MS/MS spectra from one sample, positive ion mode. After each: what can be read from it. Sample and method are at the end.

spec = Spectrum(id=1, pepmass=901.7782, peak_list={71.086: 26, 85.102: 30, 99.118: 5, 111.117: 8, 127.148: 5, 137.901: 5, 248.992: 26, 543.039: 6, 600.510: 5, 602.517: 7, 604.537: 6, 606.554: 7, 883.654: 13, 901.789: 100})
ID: By mass alone: 111.117 C8H15+, 99.118 C7H15+, 85.102 C6H13+, 71.086 C5H11+. Formula: undetermined. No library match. It comes off at 2656 s.

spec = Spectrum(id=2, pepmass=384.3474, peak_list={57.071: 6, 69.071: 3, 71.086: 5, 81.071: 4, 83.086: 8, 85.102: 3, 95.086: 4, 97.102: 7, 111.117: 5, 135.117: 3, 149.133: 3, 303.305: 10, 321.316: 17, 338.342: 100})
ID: Ion formula C23H46NO3+; adduct and structure open. It comes off at 2619 s.

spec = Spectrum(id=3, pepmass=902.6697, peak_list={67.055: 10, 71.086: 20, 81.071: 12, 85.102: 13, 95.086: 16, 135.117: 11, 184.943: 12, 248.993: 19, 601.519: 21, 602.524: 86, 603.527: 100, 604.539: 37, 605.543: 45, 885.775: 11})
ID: By mass alone: 135.117 C10H15+, 95.086 C7H11+, 85.102 C6H13+, 81.071 C6H9+, 71.086 C5H11+. Formula: undetermined. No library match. It comes off at 2605 s.

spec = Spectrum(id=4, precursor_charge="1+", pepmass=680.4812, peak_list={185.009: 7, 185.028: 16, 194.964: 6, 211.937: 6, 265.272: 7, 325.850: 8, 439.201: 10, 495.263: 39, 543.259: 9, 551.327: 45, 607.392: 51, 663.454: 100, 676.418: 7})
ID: Ion formula C42H67NO4P+; adduct and structure open. Another ion of the same compound would help confirm this. It comes off at 2559 s.

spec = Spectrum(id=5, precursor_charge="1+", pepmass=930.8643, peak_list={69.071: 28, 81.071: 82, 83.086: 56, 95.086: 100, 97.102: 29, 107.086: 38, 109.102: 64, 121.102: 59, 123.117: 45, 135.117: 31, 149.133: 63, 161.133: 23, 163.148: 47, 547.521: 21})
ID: By mass alone: 123.117 C9H15+, 121.102 C9H13+, 109.102 C8H13+, 107.086 C8H11+, 97.102 C7H13+, 95.086 C7H11+, 83.086 C6H11+, 81.071 C6H9+. Formula: undetermined. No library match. It comes off at 2565 s.

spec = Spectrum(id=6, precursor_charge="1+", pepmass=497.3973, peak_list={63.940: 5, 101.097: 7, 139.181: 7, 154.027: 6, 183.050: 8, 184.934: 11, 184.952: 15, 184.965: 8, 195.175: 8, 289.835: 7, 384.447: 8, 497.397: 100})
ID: Ion formula C31H54NaO3+; adduct and structure open. Another ion of the same compound would help confirm this. It comes off at 2591 s.

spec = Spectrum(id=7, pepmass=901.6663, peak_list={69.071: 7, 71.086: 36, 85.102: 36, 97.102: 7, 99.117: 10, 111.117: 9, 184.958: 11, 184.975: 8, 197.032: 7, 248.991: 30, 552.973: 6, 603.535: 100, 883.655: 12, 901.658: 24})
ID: By mass alone: 111.117 C8H15+, 99.117 C7H15+, 97.102 C7H13+, 85.102 C6H13+. Formula: undetermined. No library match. It comes off at 2728 s.

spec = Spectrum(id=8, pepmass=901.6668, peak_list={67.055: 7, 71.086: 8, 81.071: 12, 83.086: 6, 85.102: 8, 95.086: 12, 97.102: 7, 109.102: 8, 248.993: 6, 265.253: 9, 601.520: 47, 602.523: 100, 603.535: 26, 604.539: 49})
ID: By mass alone: 109.102 C8H13+, 97.102 C7H13+, 95.086 C7H11+, 85.102 C6H13+, 83.086 C6H11+, 81.071 C6H9+. Formula: undetermined. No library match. It comes off at 2605 s.

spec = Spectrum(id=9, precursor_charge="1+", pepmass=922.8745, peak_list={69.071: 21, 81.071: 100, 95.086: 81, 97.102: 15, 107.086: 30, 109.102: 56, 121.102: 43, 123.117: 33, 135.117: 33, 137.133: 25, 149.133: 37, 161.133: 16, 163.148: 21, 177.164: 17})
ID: By mass alone: 161.133 C12H17+, 149.133 C11H17+, 137.133 C10H17+, 135.117 C10H15+, 123.117 C9H15+, 121.102 C9H13+, 109.102 C8H13+, 107.086 C8H11+, 97.102 C7H13+, 95.086 C7H11+, 81.071 C6H9+. Formula: undetermined. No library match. It comes off at 2635 s.

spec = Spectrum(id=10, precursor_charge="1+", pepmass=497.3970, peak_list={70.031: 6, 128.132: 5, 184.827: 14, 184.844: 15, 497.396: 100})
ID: Ion formula C31H54NaO3+; adduct and structure open. Another ion of the same compound would help confirm this. It comes off at 2649 s.

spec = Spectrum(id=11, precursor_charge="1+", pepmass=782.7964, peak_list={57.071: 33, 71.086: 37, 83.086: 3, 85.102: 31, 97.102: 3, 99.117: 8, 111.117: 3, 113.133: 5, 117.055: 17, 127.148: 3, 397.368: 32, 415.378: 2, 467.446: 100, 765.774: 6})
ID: Best ion formula, uncertain: C50H104NO4+. It comes off at 2702 s.

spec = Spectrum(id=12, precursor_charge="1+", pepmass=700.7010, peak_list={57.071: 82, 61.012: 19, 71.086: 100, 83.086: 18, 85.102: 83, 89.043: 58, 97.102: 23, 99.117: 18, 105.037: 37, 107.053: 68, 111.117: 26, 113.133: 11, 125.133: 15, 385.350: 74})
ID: By mass alone: 125.133 C9H17+, 113.133 C8H17+, 111.117 C8H15+, 99.117 C7H15+, 97.102 C7H13+, 85.102 C6H13+, 83.086 C6H11+, 71.086 C5H11+. Formula: undetermined. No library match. It comes off at 2616 s.

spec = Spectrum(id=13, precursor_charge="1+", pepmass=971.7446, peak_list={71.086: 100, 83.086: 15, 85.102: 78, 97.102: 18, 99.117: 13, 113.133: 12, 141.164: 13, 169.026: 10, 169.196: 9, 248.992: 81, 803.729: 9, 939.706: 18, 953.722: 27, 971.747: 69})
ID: By mass alone: 169.196 C12H25+, 113.133 C8H17+, 99.117 C7H15+, 97.102 C7H13+, 85.102 C6H13+, 83.086 C6H11+, 71.086 C5H11+. Formula: undetermined. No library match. It comes off at 2627 s.

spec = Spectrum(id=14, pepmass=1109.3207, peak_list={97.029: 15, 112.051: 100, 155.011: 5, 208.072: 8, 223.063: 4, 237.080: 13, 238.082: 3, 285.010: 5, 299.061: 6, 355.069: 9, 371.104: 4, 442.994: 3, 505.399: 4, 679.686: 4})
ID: By mass alone: 112.051 C4H6N3O+, 97.029 C5H5O2+. Formula: undetermined. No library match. It comes off at 2570 s.

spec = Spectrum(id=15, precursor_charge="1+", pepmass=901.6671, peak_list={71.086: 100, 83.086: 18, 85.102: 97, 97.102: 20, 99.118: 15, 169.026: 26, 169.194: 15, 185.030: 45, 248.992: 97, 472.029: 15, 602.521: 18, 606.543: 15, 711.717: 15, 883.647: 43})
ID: By mass alone: 169.026 C6H5N2O4+, 99.118 C7H15+, 97.102 C7H13+, 85.102 C6H13+, 83.086 C6H11+. Formula: undetermined. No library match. It comes off at 2658 s.

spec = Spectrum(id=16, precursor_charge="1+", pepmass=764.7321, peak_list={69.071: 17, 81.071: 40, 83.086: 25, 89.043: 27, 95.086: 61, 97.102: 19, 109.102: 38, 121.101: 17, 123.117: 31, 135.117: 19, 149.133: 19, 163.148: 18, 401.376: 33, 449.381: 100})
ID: By mass alone: 123.117 C9H15+, 121.101 C9H13+, 109.102 C8H13+, 97.102 C7H13+, 95.086 C7H11+, 83.086 C6H11+, 81.071 C6H9+, 69.071 C5H9+. Formula: undetermined. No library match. It comes off at 2659 s.

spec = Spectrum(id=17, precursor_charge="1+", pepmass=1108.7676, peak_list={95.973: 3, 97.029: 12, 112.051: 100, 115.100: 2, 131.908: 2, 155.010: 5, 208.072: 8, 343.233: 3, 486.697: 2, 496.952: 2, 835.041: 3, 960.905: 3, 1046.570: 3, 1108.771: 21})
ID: By mass alone: 112.051 C4H6N3O+, 97.029 C5H5O2+. Formula: undetermined. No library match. It comes off at 2666 s.

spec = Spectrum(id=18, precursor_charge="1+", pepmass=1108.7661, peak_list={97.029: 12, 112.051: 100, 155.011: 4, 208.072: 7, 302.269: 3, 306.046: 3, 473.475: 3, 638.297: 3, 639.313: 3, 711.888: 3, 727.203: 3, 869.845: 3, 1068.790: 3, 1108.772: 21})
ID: By mass alone: 112.051 C4H6N3O+, 97.029 C5H5O2+. Formula: undetermined. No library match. It comes off at 2727 s.

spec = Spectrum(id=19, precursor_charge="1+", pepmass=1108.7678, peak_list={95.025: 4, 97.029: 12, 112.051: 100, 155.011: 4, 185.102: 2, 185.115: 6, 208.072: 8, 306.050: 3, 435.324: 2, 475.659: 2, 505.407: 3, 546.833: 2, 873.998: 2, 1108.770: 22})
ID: By mass alone: 112.051 C4H6N3O+, 97.029 C5H5O2+. Formula: undetermined. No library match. It comes off at 2588 s.

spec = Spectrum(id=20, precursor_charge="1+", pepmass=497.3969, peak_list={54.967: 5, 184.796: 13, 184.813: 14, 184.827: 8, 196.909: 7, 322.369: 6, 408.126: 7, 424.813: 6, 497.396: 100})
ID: Ion formula C31H54NaO3+; adduct and structure open. Another ion of the same compound would help confirm this. It comes off at 2683 s.

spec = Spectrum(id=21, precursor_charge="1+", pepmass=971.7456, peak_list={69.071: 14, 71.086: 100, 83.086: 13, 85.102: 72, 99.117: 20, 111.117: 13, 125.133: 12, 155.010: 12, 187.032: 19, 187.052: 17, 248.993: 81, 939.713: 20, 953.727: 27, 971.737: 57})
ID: By mass alone: 125.133 C9H17+, 111.117 C8H15+, 99.117 C7H15+, 85.102 C6H13+, 83.086 C6H11+, 71.086 C5H11+, 69.071 C5H9+. Formula: undetermined. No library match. It comes off at 2584 s.

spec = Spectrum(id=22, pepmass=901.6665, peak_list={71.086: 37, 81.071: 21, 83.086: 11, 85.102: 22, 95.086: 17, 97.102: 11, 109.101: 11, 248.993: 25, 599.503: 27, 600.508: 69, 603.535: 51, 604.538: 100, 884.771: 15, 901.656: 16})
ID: By mass alone: 109.101 C8H13+, 97.102 C7H13+, 95.086 C7H11+, 85.102 C6H13+, 83.086 C6H11+, 81.071 C6H9+. Formula: undetermined. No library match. It comes off at 2628 s.

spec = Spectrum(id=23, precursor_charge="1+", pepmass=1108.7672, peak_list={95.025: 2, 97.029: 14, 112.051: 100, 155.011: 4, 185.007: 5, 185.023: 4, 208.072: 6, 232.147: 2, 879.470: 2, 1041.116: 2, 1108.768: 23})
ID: By mass alone: 112.051 C4H6N3O+, 97.029 C5H5O2+. Formula: undetermined. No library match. It comes off at 2619 s.

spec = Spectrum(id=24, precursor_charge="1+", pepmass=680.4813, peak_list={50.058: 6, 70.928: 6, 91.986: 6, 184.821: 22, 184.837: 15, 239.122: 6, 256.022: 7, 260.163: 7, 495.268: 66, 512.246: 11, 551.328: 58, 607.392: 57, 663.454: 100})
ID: Ion formula C42H67NO4P+; adduct and structure open. Another ion of the same compound would help confirm this. It comes off at 2669 s.

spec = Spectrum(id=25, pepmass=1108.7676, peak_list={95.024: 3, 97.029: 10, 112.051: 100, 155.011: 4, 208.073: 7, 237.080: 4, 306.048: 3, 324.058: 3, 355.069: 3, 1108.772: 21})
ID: By mass alone: 112.051 C4H6N3O+, 97.029 C5H5O2+. Formula: undetermined. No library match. It comes off at 2565 s.

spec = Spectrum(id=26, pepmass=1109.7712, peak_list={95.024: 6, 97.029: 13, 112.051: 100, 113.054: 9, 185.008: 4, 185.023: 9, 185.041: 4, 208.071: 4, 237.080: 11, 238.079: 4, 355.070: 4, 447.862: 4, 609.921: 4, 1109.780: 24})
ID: By mass alone: 112.051 C4H6N3O+, 97.029 C5H5O2+, 95.024 C4H3N2O+. Formula: undetermined. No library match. It comes off at 2573 s.

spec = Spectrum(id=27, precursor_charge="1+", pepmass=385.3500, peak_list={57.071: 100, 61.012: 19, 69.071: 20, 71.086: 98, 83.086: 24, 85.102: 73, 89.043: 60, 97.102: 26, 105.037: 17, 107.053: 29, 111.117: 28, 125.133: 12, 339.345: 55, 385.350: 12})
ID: Best ion formula, uncertain: C23H46NO3+. The selected precursor is its M+1 isotope peak. Estimated probability 0.75. It comes off at 2619 s.

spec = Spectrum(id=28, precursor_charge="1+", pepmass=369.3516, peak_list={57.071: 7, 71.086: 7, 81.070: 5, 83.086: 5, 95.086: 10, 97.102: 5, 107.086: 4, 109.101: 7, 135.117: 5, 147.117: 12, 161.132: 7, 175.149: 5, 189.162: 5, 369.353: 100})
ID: Ion formula C27H45+; adduct and structure open. A better scan would help confirm this. Estimated probability 0.92. It comes off at 2600 s.
Peak assignments: 369.353 = C27H45+ (precursor) | 175.149 = C13H19+ | 161.132 = C12H17+ | 147.117 = C11H15+ | 135.117 = C10H15+ | 109.101 = C8H13+ | 107.086 = C8H11+ | 97.102 = C7H13+ | 95.086 = C7H11+ | 83.086 = C6H11+ | 81.070 = C6H9+ | 71.086 = C5H11+ | 57.071 = C4H9+

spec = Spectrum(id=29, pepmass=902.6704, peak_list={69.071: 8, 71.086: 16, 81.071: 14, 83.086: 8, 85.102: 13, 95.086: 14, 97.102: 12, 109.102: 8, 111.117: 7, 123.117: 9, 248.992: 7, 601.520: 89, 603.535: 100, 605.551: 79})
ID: By mass alone: 123.117 C9H15+, 111.117 C8H15+, 109.102 C8H13+, 97.102 C7H13+, 95.086 C7H11+, 85.102 C6H13+, 83.086 C6H11+, 81.071 C6H9+, 71.086 C5H11+, 69.071 C5H9+. Formula: undetermined. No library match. It comes off at 2757 s.

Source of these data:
Organism: Halapricum desulfurican
Instrument: Q Exactive
Strain: HSR12-1
Material: archaeal cells, intact polar lipids
Data set: Lipidome of archaea From Hypersaline Lakes1
